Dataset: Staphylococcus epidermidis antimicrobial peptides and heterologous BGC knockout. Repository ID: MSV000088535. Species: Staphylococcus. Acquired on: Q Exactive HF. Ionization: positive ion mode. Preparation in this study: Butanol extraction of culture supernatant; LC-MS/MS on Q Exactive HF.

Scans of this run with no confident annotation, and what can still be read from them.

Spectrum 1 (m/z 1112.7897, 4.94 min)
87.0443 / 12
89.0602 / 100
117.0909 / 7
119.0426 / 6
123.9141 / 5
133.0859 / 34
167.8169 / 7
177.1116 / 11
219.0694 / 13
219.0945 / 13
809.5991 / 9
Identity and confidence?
Tentatively CCCCCCCCCCCCCCOCCOCCOCCOCCOCCOCCOCCOCCOCCOCCOCCOCCOCCOCCOCCOCCOCCOCCOCCOCCO or a related isomer (C54H110O21, [M+NH4]+). Class: Organooxygen compounds.
Peak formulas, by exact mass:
  87.0443 = C4H7O2+
  89.0602 = C4H9O2+
  117.0909 = C6H13O2+
  133.0859 = C6H13O3+
  219.0694 = C15H9NO+•
Chance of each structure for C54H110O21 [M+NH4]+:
  CCCCCCCCCCCCCCOCCOCCOCCOCCOCCOCCOCCOCCOCCOCCOCCOCCOCCOCCOCCOCCOCCOCCOCCOCCO 0.65
  something else 0.35

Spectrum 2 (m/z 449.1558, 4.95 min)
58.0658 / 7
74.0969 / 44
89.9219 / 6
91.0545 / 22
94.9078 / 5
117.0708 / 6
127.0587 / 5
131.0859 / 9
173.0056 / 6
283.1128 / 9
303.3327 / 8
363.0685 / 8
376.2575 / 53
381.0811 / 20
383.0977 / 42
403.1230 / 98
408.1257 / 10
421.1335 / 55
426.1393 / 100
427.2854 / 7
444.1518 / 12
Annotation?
By mass alone: 131.0859 C10H11+, 91.0545 C7H7+, 74.0969 C4H12N+.

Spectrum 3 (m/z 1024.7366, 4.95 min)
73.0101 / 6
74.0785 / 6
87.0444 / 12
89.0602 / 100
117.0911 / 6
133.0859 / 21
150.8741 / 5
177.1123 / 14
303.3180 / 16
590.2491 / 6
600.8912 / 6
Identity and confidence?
Ion C50H106NO19+, likely [M+NH4]+ of C50H102O19; structure open. This scan alone may not settle the call.
Peak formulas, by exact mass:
  87.0444 = C4H7O2+
  89.0602 = C4H9O2+
  117.0911 = C6H13O2+
  133.0859 = C6H13O3+
  177.1123 = C8H17O4+
Chance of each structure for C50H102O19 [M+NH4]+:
  CCCCCCCCCCCCCCOCCOCCOCCOCCOCCOCCOCCOCCOCCOCCOCCOCCOCCOCCOCCOCCOCCOCCO 0.24
  something else 0.76

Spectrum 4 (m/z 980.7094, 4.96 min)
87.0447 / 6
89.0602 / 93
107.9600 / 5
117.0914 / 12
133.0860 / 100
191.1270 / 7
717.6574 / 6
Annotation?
By mass alone: 133.0860 C6H13O3+, 117.0914 C6H13O2+, 89.0602 C4H9O2+, 87.0447 C4H7O2+.

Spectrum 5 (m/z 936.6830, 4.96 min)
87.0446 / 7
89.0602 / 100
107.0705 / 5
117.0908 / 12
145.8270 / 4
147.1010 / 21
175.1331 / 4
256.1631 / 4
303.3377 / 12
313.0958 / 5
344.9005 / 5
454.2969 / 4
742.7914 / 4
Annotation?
By mass alone: 89.0602 C4H9O2+, 87.0446 C4H7O2+.

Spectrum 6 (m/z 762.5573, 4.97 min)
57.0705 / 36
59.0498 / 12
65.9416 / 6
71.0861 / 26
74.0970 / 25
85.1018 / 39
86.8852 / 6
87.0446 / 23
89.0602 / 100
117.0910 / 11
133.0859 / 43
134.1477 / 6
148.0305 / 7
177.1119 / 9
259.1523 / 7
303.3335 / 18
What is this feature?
Tentative composition C37H80NO14+. Class: Organooxygen compounds.
Peak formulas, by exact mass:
  57.0705 = C4H9+
  59.0498 = C3H7O+
  71.0861 = C5H11+
  85.1018 = C6H13+
  87.0446 = C4H7O2+
  89.0602 = C4H9O2+
  117.0910 = C6H13O2+
  133.0859 = C6H13O3+
  177.1119 = C8H17O4+

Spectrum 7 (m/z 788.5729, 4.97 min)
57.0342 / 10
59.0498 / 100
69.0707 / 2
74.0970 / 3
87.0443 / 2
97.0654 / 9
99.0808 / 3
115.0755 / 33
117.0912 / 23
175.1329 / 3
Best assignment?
Tentative composition C39H82NO14+.
Peak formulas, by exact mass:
  57.0342 = C3H5O+
  59.0498 = C3H7O+
  97.0654 = C6H9O+
  115.0755 = C6H11O2+
  117.0912 = C6H13O2+

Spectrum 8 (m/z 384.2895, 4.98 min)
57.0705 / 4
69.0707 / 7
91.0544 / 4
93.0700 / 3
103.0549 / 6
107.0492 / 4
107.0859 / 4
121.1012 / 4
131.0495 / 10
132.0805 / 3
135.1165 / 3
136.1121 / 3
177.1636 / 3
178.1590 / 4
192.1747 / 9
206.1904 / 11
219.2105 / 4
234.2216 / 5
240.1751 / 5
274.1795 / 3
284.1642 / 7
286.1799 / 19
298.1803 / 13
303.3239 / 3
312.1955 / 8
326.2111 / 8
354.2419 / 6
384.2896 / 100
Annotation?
Ion formula C25H38NO2+; adduct and structure open.
Peak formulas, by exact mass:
  57.0705 = C4H9+
  69.0707 = C5H9+
  91.0544 = C7H7+
  93.0700 = C7H9+
  103.0549 = C8H7+
  107.0492 = C7H7O+
  107.0859 = C8H11+
  121.1012 = C9H13+
  131.0495 = C9H7O+
  132.0805 = C9H10N+
  135.1165 = C10H15+
  136.1121 = C9H14N+
  177.1636 = C13H21+
  178.1590 = C12H20N+
  192.1747 = C13H22N+
  206.1904 = C14H24N+
  219.2105 = C16H27+
  234.2216 = C16H28N+
  240.1751 = C17H22N+
  298.1803 = C19H24NO2+
  384.2896 = C25H38NO2+ precursor

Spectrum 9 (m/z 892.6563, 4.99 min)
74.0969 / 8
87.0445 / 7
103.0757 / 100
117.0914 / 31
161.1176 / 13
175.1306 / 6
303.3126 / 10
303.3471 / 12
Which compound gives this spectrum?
Ion C44H94NO16+, likely [M+NH4]+ of C44H90O16; structure open. Class: Organooxygen compounds. This scan alone may not settle the call.
Peak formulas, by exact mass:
  87.0445 = C4H7O2+
  103.0757 = C5H11O2+
  117.0914 = C6H13O2+
  161.1176 = C8H17O3+

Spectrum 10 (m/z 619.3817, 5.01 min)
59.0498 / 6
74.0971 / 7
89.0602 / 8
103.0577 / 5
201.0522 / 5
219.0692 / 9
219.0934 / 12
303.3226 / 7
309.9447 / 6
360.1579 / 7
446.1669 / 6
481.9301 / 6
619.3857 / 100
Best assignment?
Tentative composition C30H60KO10+. This ion alone may not settle the call.

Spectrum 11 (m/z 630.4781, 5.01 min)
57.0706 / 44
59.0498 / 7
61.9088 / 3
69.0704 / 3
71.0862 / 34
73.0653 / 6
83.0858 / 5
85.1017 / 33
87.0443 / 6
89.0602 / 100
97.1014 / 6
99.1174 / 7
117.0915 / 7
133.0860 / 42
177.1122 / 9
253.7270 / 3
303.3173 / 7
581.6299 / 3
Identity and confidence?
Tentatively CCCCCCCCCCCOCCOCCOCCOCCOCCOCCOCCOCCOCCOCCO or a related isomer (C31H64O11, [M+NH4]+). Class: Organooxygen compounds.
Peak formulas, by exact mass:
  57.0706 = C4H9+
  59.0498 = C3H7O+
  71.0862 = C5H11+
  73.0653 = C4H9O+
  83.0858 = C6H11+
  85.1017 = C6H13+
  87.0443 = C4H7O2+
  89.0602 = C4H9O2+
  97.1014 = C7H13+
  99.1174 = C7H15+
  117.0915 = C6H13O2+
  133.0860 = C6H13O3+
  177.1122 = C8H17O4+
Chance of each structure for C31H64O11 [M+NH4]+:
  CCCCCCCCCCCOCCOCCOCCOCCOCCOCCOCCOCCOCCOCCO 0.60
  something else 0.40

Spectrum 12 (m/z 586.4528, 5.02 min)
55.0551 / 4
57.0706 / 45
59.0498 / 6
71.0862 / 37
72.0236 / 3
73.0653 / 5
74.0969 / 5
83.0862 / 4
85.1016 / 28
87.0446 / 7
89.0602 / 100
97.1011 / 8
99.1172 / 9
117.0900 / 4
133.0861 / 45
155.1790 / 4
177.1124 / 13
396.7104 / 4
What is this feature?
Tentatively CCCCCCCCCCCOCCOCCOCCOCCOCCOCCOCCOCCOCCO or a related isomer (C29H60O10, [M+NH4]+). Class: Organooxygen compounds.
Peak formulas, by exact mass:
  57.0706 = C4H9+
  59.0498 = C3H7O+
  71.0862 = C5H11+
  73.0653 = C4H9O+
  83.0862 = C6H11+
  85.1016 = C6H13+
  87.0446 = C4H7O2+
  89.0602 = C4H9O2+
  97.1011 = C7H13+
  99.1172 = C7H15+
  133.0861 = C6H13O3+
  155.1790 = C11H23+
  177.1124 = C8H17O4+
Chance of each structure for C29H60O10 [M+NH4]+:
  CCCCCCCCCCCOCCOCCOCCOCCOCCOCCOCCOCCOCCO 0.60
  something else 0.40

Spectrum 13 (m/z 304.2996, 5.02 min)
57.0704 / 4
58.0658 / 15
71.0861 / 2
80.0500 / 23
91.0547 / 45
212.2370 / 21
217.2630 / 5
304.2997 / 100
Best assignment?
Tentatively Benzododecinium, CCCCCCCCCCCC[N+](C)(C)Cc1ccccc1 or a related isomer (C21H38N, [M]+).
Peak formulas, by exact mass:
  57.0704 = C4H9+
  58.0658 = C3H8N+
  80.0500 = C5H6N+
  91.0547 = C7H7+
  212.2370 = C14H30N+
  304.2997 = C21H38N+ precursor
Chance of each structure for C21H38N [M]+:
  Benzododecinium, CCCCCCCCCCCC[N+](C)(C)Cc1ccccc1 0.70
  Cetylpyridinium, CCCCCCCCCCCCCCCC[n+]1ccccc1 0.06
  something else 0.24

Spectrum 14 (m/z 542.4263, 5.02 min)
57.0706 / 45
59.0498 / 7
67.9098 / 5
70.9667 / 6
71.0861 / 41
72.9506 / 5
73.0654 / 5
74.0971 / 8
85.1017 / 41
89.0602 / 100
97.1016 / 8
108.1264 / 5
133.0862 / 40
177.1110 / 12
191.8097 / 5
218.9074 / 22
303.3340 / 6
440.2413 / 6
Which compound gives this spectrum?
Tentatively CCCCCCCCCCCOCCOCCOCCOCCOCCOCCOCCOCCO or a related isomer (C27H56O9, [M+NH4]+). Class: Organooxygen compounds.
Peak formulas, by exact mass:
  57.0706 = C4H9+
  59.0498 = C3H7O+
  71.0861 = C5H11+
  73.0654 = C4H9O+
  85.1017 = C6H13+
  89.0602 = C4H9O2+
  97.1016 = C7H13+
  133.0862 = C6H13O3+
Chance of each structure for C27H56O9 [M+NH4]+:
  CCCCCCCCCCCOCCOCCOCCOCCOCCOCCOCCOCCO 0.58
  something else 0.42

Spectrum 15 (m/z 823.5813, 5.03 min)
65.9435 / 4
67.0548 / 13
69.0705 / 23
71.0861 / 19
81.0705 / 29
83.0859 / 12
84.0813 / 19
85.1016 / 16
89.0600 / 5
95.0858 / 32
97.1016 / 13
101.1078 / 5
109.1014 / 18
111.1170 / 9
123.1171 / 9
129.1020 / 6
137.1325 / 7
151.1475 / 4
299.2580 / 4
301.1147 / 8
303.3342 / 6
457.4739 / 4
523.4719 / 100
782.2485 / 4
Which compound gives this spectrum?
Tentatively CCCCCCCCCCCCCCC(=O)OCC(COP(=O)(O)OCC(O)COC(=O)C(N)CCCCN)OC(=O)CCCCCCCCCCCCCC or a related isomer (C42H83N2O11P, [M+H]+). Class: Glycerophospholipids.
Peak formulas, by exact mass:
  67.0548 = C5H7+
  69.0705 = C5H9+
  71.0861 = C5H11+
  81.0705 = C6H9+
  83.0859 = C6H11+
  84.0813 = C5H10N+
  85.1016 = C6H13+
  95.0858 = C7H11+
  97.1016 = C7H13+
  101.1078 = C5H13N2+
  109.1014 = C8H13+
  111.1170 = C8H15+
  123.1171 = C9H15+
  129.1020 = C6H13N2O+
  137.1325 = C10H17+
  523.4719 = C33H63O4+
Chance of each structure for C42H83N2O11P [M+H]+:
  CCCCCCCCCCCCCCC(=O)OCC(COP(=O)(O)OCC(O)COC(=O)C(N)CCCCN)OC(=O)CCCCCCCCCCCCCC 0.28
  CC(C)CCCCCCCCCCCC(=O)OCC(COP(=O)(O)OCC(O)COC(=O)C(N)CCCCN)OC(=O)CCCCCCCCCCCC(C)C (in silico) 0.06
  something else 0.66

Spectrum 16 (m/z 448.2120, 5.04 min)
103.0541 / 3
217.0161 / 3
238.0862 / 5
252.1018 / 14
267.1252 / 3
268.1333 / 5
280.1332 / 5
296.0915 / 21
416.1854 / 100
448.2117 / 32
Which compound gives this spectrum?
Ion C27H30NO5+, likely [M+H]+ of C27H29NO5; structure open.

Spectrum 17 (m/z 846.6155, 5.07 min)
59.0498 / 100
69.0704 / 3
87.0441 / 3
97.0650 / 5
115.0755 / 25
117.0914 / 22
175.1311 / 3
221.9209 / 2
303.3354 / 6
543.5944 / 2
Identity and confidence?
Tentative composition C42H88NO15+. Class: Organooxygen compounds.
Peak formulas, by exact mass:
  59.0498 = C3H7O+
  97.0650 = C6H9O+
  115.0755 = C6H11O2+
  117.0914 = C6H13O2+
Chance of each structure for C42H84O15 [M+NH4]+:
  CC(O)COC(C)COC(C)COC(C)COC(C)COC(C)COC(C)COC(C)COC(C)COC(C)COC(C)COC(C)COC(C)COCC1CO1 (in silico) 0.07
  CC(CO)OCC(C)OCC(C)OCC(C)OCC(C)OCC(C)OCC(C)OCC(C)OCC(C)OCC(C)OCC(C)OCC(C)OCC(C)OCC1CO1 (in silico) 0.03
  something else 0.90

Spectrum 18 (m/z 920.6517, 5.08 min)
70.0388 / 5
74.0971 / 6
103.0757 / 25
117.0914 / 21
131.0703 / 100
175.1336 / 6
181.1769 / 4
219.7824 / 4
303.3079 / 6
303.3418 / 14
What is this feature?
Tentative composition C45H94NO17+.
Peak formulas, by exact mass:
  103.0757 = C5H11O2+
  117.0914 = C6H13O2+
  131.0703 = C6H11O3+
  175.1336 = C9H19O3+
Chance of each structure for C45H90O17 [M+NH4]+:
  CC(O)COC(C)COC(C)COC(C)COC(C)COC(C)COC(C)COC(C)COC(C)COC(C)COC(C)COC(C)COC(C)COC(C)COC(C)C(=O)O (in silico) 0.12
  CC(O)COC(C)COC(C)COC(C)COC(C)COC(C)COC(C)COC(C)COC(C)COC(C)COC(C)COC(C)COC(C)COC(C)COCCC(=O)O 0.05
  something else 0.83

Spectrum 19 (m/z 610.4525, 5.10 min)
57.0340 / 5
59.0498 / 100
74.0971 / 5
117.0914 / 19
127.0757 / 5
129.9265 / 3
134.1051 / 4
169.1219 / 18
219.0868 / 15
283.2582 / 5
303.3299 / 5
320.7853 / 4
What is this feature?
By mass alone: 117.0914 C6H13O2+, 57.0340 C3H5O+.
